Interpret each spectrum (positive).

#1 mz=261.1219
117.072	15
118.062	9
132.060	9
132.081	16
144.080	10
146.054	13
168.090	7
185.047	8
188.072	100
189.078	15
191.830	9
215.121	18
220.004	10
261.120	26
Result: The ion is C14H17N2O3+. A better scan would help confirm this. RT = 79 s

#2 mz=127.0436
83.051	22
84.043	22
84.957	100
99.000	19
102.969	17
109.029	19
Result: Likely inorganic or metal-containing ion. A better scan would help confirm this. RT = 79 s

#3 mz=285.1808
84.959	7
107.048	8	C7H7O+
129.071	9
142.123	100	C8H16NO+
176.999	8
192.050	8
195.173	8	C13H23O+
228.071	9
242.038	8
263.007	10
275.962	9
277.928	15
280.056	11
285.179	41	precursor
Result: Likely formula C14H24N2O4 ([M+H]+, ion C14H25N2O4+). A better scan would help confirm this. RT = 94 s

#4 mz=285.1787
97.106	7
110.976	9
116.090	11
121.054	7
142.122	100	C8H16NO+
143.123	16
148.055	10
153.054	8	C8H9O3+
165.104	7
197.944	8
201.010	9
239.151	10
258.918	7
285.182	27	precursor
Result: Likely formula C14H24N2O4 ([M+H]+, ion C14H25N2O4+). A better scan would help confirm this. RT = 96 s

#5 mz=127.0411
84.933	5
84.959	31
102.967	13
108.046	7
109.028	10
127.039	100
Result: Likely inorganic or metal-containing ion. A better scan would help confirm this. RT = 101 s

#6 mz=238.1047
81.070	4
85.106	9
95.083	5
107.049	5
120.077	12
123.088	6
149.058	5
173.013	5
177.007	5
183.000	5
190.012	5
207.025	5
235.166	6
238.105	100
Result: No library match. Formula: undetermined. By mass alone: 81.070 C6H9+. RT = 118 s

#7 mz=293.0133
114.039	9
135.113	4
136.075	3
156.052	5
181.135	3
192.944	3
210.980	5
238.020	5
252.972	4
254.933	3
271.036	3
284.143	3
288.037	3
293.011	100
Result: Tentative composition C9H10N4NaO2S2+. A better scan would help confirm this. RT = 135 s

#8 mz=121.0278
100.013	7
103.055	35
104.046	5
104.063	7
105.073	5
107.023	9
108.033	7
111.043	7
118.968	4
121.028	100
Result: Tentative composition C7H5O2+. May be an in-source fragment. RT = 137 s

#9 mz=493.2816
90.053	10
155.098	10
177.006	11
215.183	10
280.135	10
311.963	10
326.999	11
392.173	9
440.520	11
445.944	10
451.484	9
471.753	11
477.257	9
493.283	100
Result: The ion is C28H37N4O4+. A better scan would help confirm this. RT = 147 s

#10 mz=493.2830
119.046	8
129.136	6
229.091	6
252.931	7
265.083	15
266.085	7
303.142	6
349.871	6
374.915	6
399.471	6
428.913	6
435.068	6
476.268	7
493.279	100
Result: The ion is C28H37N4O4+. A better scan would help confirm this. RT = 148 s

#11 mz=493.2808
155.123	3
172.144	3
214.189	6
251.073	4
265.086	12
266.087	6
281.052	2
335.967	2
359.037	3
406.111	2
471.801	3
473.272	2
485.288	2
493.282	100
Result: The ion is C28H37N4O4+. A better scan would help confirm this. RT = 150 s

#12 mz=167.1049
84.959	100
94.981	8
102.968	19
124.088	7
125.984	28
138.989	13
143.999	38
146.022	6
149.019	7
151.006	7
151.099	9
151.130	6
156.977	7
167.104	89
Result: Likely inorganic or metal-containing ion. A better scan would help confirm this. RT = 150 s

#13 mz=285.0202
92.049	16	C6H6N+ from *c1ccc(N)cc1
100.113	4
105.069	5	C8H9+
108.044	16	C6H6NO+
120.058	4
130.015	8
153.881	4
156.009	100	C4H4N4OS+•
157.015	7
205.053	3
223.115	5
223.170	4
235.060	4
285.021	51	precursor
Result: [M+H]+ of C10H9ClN4O2S, probably Sulfachloropyridazine, Nc1ccc(S(=O)(=O)Nc2ccc(Cl)nn2)cc1. RT = 152 s.
Candidates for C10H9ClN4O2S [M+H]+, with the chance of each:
  Sulfachloropyridazine, Nc1ccc(S(=O)(=O)Nc2ccc(Cl)nn2)cc1, p=0.87
  Sulfaclozine, Nc1ccc(S(=O)(=O)Nc2cncc(Cl)n2)cc1, p=0.04
  not listed, p=0.09

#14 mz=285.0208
86.105	2
92.048	9
108.044	20	C6H6NO+
123.030	2
129.095	2
130.087	2
155.958	2
156.011	100	C6H6NO2S+
157.012	12
158.006	2
166.093	2
278.954	2
280.949	2
285.020	37	precursor
Result: Tentatively Sulfachloropyridazine, Nc1ccc(S(=O)(=O)Nc2ccc(Cl)nn2)cc1 (C10H9ClN4O2S, [M+H]+). A better scan would help confirm this. RT = 152 s.
Candidates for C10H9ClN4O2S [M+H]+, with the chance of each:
  Sulfachloropyridazine, Nc1ccc(S(=O)(=O)Nc2ccc(Cl)nn2)cc1, p=0.54
  Sulfaclozine, Nc1ccc(S(=O)(=O)Nc2cncc(Cl)n2)cc1, p=0.33
  sulfachlorpyrazine, Nc1ccc(S(=O)(=O)Nc2cnc(Cl)cn2)cc1, p=0.03
  not listed, p=0.10

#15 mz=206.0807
115.057	12
117.067	9
118.064	9	C8H8N+ from *c1c[nH]c2ccccc12
130.065	95	C9H8N+ indolylmethyl (quinolinium)
131.067	9
132.085	10
143.074	12
144.083	11
146.061	19	C9H8NO+
160.074	53	C10H10NO+
170.059	24
171.068	9
188.071	71	C11H10NO2+
206.081	100	precursor
Result: [M+H]+ of C11H11NO3, probably Indolelactic acid, O=C(O)C(O)Cc1c[nH]c2ccccc12. RT = 153 s.
Candidates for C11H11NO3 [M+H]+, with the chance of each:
  Indolelactic acid, O=C(O)C(O)Cc1c[nH]c2ccccc12, p=0.87
  not listed, p=0.13

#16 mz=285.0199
92.051	22
108.043	23	C4H4N4+•
130.015	11
156.011	100	C6H6NO2S+
195.094	6
213.105	5
216.029	10
234.043	28
244.033	6
251.147	5
262.041	14
263.047	8
275.035	8
280.050	6
Result: Tentatively Sulfachloropyridazine, Nc1ccc(S(=O)(=O)Nc2ccc(Cl)nn2)cc1 (C10H9ClN4O2S, [M+H]+). RT = 155 s.
Candidates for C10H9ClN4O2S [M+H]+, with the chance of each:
  Sulfachloropyridazine, Nc1ccc(S(=O)(=O)Nc2ccc(Cl)nn2)cc1, p=0.58
  Sulfaclozine, Nc1ccc(S(=O)(=O)Nc2cncc(Cl)n2)cc1, p=0.30
  sulfachlorpyrazine, Nc1ccc(S(=O)(=O)Nc2cnc(Cl)cn2)cc1, p=0.03
  not listed, p=0.09

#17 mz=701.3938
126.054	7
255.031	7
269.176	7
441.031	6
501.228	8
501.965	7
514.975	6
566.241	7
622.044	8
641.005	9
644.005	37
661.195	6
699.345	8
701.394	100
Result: Tentative composition C30H62NaO16+. This ion alone may not settle the call. RT = 177 s

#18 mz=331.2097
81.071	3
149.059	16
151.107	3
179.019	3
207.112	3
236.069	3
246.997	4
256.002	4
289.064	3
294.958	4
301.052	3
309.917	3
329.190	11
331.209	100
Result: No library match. Formula: undetermined. By mass alone: 151.107 C5H15N2O3+, 81.071 C6H9+. RT = 188 s

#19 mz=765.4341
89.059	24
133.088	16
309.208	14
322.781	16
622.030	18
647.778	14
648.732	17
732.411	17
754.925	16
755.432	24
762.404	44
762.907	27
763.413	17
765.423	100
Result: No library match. Formula: undetermined. By mass alone: 89.059 C4H9O2+. RT = 206 s

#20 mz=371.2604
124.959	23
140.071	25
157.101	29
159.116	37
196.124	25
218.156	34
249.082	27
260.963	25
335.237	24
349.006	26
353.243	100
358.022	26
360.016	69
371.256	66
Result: The ion is C24H35O3+. A better scan would help confirm this. Much of the strong signal is not assigned to this ion. RT = 231 s

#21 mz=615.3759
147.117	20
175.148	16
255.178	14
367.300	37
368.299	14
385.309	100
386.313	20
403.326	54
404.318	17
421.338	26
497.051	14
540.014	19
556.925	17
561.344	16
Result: The ion is C32H55O11+. A better scan would help confirm this. RT = 245 s

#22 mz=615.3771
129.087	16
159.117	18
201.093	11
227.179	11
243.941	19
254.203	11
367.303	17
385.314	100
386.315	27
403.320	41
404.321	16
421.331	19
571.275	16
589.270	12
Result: Tentative composition C32H55O11+. RT = 247 s

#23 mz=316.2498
85.012	9
85.029	18	C4H5O2+
105.033	12	C7H5O+
149.060	56	C9H9O2+
150.069	7
176.942	5
187.079	5
226.100	5
257.174	8	C14H25O4+
264.072	6
275.036	4
298.938	5
314.238	10
316.247	100	precursor
Result: The ion is C17H34NO4+. Likely class: Fatty Acyls. A better scan would help confirm this. RT = 259 s

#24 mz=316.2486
85.027	7
95.082	4
144.103	10
147.034	5
149.059	46	C9H9O2+
150.061	5
191.031	4
192.897	4
195.991	3
207.913	3
238.076	4
241.099	3
314.244	3
316.249	100
Result: Tentative composition C17H34NO4+. RT = 260 s

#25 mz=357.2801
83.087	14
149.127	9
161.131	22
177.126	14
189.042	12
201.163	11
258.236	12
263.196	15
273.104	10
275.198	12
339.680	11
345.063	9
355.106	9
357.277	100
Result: Tentative composition C24H37O2+. RT = 261 s

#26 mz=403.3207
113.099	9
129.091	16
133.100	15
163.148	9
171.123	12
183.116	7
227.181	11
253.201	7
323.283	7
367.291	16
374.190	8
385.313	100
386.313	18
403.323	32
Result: The ion is C26H43O3+. A better scan would help confirm this. RT = 267 s

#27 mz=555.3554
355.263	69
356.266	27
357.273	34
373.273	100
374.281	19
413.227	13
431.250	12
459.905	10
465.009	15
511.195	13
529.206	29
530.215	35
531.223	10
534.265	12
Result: Tentative composition C30H51O9+. A better scan would help confirm this. Much of the strong signal is not assigned to this ion. RT = 268 s

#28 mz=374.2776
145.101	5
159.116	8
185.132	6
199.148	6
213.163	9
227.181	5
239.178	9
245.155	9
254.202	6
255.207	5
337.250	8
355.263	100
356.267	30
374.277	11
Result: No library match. Formula: undetermined. By mass alone: 159.116 C12H15+, 145.101 C11H13+. RT = 271 s

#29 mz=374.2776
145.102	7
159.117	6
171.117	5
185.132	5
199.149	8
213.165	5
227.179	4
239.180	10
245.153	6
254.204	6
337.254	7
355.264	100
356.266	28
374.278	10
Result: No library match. Formula: undetermined. By mass alone: 171.117 C13H15+, 159.117 C12H15+, 145.102 C11H13+. RT = 273 s

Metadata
Source: Homo sapiens
Instrument: impact
This injection: time: day 18; material: feces; method: C18 reverse phase, ESI positive, Maxis Impact HD; clinical group: healthy; extract: ethanol-water (9:1)
Study: Malawi Legume Study
MassIVE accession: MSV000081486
